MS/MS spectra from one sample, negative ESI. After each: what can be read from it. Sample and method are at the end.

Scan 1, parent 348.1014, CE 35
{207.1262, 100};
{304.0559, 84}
Ion formula probably C16H18N3O4S-. This scan alone may not settle the call. Eluted at 25.4 min.

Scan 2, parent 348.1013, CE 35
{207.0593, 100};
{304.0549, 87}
[M-H]- of C16H19N3O4S; a weak lead is Ampicillin, CC1(C)SC2C(NC(=O)C(N)c3ccccc3)C(=O)N2C1C(=O)O or something close to it. This scan alone may not settle the call. Estimated probability 0.68. Eluted at 25.2 min.
Peak assignments: 207.0593 C10H11N2OS-
Chance of each structure for C16H19N3O4S [M-H]-: 0.68 Ampicillin, CC1(C)SC2C(NC(=O)C(N)c3ccccc3)C(=O)N2C1C(=O)O; 0.03 Penicillin T, CC1(C)SC2C(NC(=O)Cc3ccc(N)cc3)C(=O)N2C1C(=O)O; 0.29 not listed

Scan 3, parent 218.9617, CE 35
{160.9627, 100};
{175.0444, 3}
Ion formula C8H5Cl2O3-; adduct and structure open. Some main peaks are unassigned, so the spectrum may be mixed. Eluted at 25.2 min.

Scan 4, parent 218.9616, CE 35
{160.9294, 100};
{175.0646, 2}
Ion formula probably C8H5Cl2O3-. Some main peaks are unassigned, so the spectrum may be mixed. Eluted at 25.2 min.

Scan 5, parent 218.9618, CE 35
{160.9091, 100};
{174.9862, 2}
Ion formula probably C8H5Cl2O3-. Some main peaks are unassigned, so the spectrum may be mixed. Eluted at 25.4 min.

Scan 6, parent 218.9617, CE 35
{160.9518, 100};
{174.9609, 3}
Ion formula C8H5Cl2O3-; adduct and structure open. This scan alone may not settle the call. Some main peaks are unassigned, so the spectrum may be mixed. Eluted at 25.4 min.

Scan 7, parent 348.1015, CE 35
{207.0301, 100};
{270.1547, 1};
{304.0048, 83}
[M-H]- of C16H19N3O4S; a weak lead is Ampicillin, CC1(C)SC2C(NC(=O)C(N)c3ccccc3)C(=O)N2C1C(=O)O or something close to it. This scan alone may not settle the call. Estimated probability 0.56. Eluted at 25.5 min.
Chance of each structure for C16H19N3O4S [M-H]-: 0.56 Ampicillin, CC1(C)SC2C(NC(=O)C(N)c3ccccc3)C(=O)N2C1C(=O)O; 0.06 CC1(C)SC2CN(NC(=O)Cc3ccccc3)C(=O)N2C1C(=O)O; 0.06 Penicillin T, CC1(C)SC2C(NC(=O)Cc3ccc(N)cc3)C(=O)N2C1C(=O)O; 0.04 cephradine, CC1=C(C(=O)O)N2C(=O)C(NC(=O)C(N)C3=CCC=CC3)C2SC1; 0.28 not listed

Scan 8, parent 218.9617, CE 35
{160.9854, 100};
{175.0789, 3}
Ion formula probably C8H5Cl2O3-. Some main peaks are unassigned, so the spectrum may be mixed. Eluted at 25.5 min.

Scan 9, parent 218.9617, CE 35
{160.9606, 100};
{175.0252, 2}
Ion formula C8H5Cl2O3-; adduct and structure open. Some main peaks are unassigned, so the spectrum may be mixed. Eluted at 25.4 min.

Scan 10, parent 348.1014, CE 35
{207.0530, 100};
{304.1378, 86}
[M-H]- of C16H19N3O4S; a weak lead is Ampicillin, CC1(C)SC2C(NC(=O)C(N)c3ccccc3)C(=O)N2C1C(=O)O or something close to it. This scan alone may not settle the call. Estimated probability 0.56. Eluted at 25.3 min.
Chance of each structure for C16H19N3O4S [M-H]-: 0.56 Ampicillin, CC1(C)SC2C(NC(=O)C(N)c3ccccc3)C(=O)N2C1C(=O)O; 0.06 CC1(C)SC2CN(NC(=O)Cc3ccccc3)C(=O)N2C1C(=O)O; 0.06 Penicillin T, CC1(C)SC2C(NC(=O)Cc3ccc(N)cc3)C(=O)N2C1C(=O)O; 0.04 cephradine, CC1=C(C(=O)O)N2C(=O)C(NC(=O)C(N)C3=CCC=CC3)C2SC1; 0.28 not listed

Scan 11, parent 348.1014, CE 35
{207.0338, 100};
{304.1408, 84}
[M-H]- of C16H19N3O4S; a weak lead is Ampicillin, CC1(C)SC2C(NC(=O)C(N)c3ccccc3)C(=O)N2C1C(=O)O or something close to it. This scan alone may not settle the call. Estimated probability 0.56. Eluted at 25.4 min.
Chance of each structure for C16H19N3O4S [M-H]-: 0.56 Ampicillin, CC1(C)SC2C(NC(=O)C(N)c3ccccc3)C(=O)N2C1C(=O)O; 0.03 CC1(C)SC2CN(NC(=O)Cc3ccccc3)C(=O)N2C1C(=O)O; 0.03 CC1(C(=O)O)CSC2C(NC(=O)C(N)c3ccccc3)C(=O)N2C1; 0.38 not listed

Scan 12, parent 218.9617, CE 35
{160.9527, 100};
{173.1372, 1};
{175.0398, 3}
Ion formula C8H5Cl2O3-; adduct and structure open. This scan alone may not settle the call. Some main peaks are unassigned, so the spectrum may be mixed. Eluted at 25.3 min.

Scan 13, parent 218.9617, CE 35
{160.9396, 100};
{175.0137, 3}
Ion formula probably C8H5Cl2O3-. Some main peaks are unassigned, so the spectrum may be mixed. Eluted at 25.3 min.

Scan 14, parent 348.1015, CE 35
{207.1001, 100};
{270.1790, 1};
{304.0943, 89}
[M-H]- of C16H19N3O4S; a weak lead is Ampicillin, CC1(C)SC2C(NC(=O)C(N)c3ccccc3)C(=O)N2C1C(=O)O or something close to it. This scan alone may not settle the call. Estimated probability 0.56. Eluted at 25.5 min.
Chance of each structure for C16H19N3O4S [M-H]-: 0.56 Ampicillin, CC1(C)SC2C(NC(=O)C(N)c3ccccc3)C(=O)N2C1C(=O)O; 0.06 CC1(C)SC2CN(NC(=O)Cc3ccccc3)C(=O)N2C1C(=O)O; 0.06 Penicillin T, CC1(C)SC2C(NC(=O)Cc3ccc(N)cc3)C(=O)N2C1C(=O)O; 0.04 cephradine, CC1=C(C(=O)O)N2C(=O)C(NC(=O)C(N)C3=CCC=CC3)C2SC1; 0.28 not listed

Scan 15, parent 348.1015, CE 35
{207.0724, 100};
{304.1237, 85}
[M-H]- of C16H19N3O4S; a weak lead is Ampicillin, CC1(C)SC2C(NC(=O)C(N)c3ccccc3)C(=O)N2C1C(=O)O or something close to it. This scan alone may not settle the call. Estimated probability 0.68. Eluted at 25.2 min.
Chance of each structure for C16H19N3O4S [M-H]-: 0.68 Ampicillin, CC1(C)SC2C(NC(=O)C(N)c3ccccc3)C(=O)N2C1C(=O)O; 0.03 Penicillin T, CC1(C)SC2C(NC(=O)Cc3ccc(N)cc3)C(=O)N2C1C(=O)O; 0.29 not listed

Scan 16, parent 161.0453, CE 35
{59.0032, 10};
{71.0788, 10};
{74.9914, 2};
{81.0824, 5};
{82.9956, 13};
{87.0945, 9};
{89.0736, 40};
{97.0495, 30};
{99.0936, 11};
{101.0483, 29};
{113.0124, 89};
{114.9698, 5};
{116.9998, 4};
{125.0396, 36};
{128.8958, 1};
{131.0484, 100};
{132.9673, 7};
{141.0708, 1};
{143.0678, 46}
Ion formula probably C6H9O5-. This scan alone may not settle the call. Some main peaks are unassigned, so the spectrum may be mixed. Eluted at 25.5 min.

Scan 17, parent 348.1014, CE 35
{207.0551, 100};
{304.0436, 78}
[M-H]- of C16H19N3O4S; a weak lead is Ampicillin, CC1(C)SC2C(NC(=O)C(N)c3ccccc3)C(=O)N2C1C(=O)O or something close to it. This scan alone may not settle the call. Estimated probability 0.68. Eluted at 25.3 min.
Peak assignments: 207.0551 C13H7N2O-
Chance of each structure for C16H19N3O4S [M-H]-: 0.68 Ampicillin, CC1(C)SC2C(NC(=O)C(N)c3ccccc3)C(=O)N2C1C(=O)O; 0.03 Penicillin T, CC1(C)SC2C(NC(=O)Cc3ccc(N)cc3)C(=O)N2C1C(=O)O; 0.29 not listed

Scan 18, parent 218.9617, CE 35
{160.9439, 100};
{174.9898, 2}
Ion formula probably C8H5Cl2O3-. This scan alone may not settle the call. Some main peaks are unassigned, so the spectrum may be mixed. Eluted at 25.5 min.

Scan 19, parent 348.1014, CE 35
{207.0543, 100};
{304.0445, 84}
[M-H]- of C16H19N3O4S; a weak lead is Ampicillin, CC1(C)SC2C(NC(=O)C(N)c3ccccc3)C(=O)N2C1C(=O)O or something close to it. This scan alone may not settle the call. Estimated probability 0.68. Eluted at 25.3 min.
Chance of each structure for C16H19N3O4S [M-H]-: 0.68 Ampicillin, CC1(C)SC2C(NC(=O)C(N)c3ccccc3)C(=O)N2C1C(=O)O; 0.03 Penicillin T, CC1(C)SC2C(NC(=O)Cc3ccc(N)cc3)C(=O)N2C1C(=O)O; 0.29 not listed

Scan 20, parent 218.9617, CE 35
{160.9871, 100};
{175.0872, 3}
Ion formula probably C8H5Cl2O3-. This scan alone may not settle the call. Some main peaks are unassigned, so the spectrum may be mixed. Eluted at 25.4 min.

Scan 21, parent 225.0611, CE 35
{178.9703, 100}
Ion formula probably C7H13O8-. This scan alone may not settle the call. Some main peaks are unassigned, so the spectrum may be mixed. Eluted at 25.5 min.

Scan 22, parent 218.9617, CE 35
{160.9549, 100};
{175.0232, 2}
Ion formula C8H5Cl2O3-; adduct and structure open. Some main peaks are unassigned, so the spectrum may be mixed. Eluted at 25.3 min.

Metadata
Listed for the study as a whole: Jatropha curcas, blank sample
Instrument: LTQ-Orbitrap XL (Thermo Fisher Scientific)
Sample metadata: organism: Jatropha curcas; isolate: KDRI2022_SE15_JC0003; tissue: fruit
Project: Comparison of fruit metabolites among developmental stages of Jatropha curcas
